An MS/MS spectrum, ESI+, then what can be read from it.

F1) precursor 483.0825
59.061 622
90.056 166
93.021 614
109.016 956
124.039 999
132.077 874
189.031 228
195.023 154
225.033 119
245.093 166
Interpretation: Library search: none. Formula: undetermined. Small ions: 90.056 C3H8NO2+, 59.061 C2H7N2+. RT 39 s.

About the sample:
Sample origin: Homo sapiens
Preparation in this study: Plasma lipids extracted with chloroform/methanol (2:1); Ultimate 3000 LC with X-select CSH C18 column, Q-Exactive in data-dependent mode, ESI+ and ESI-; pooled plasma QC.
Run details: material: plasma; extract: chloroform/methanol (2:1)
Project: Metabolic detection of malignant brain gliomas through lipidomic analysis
Keywords: Malignant brain gliomas, Lipidomics
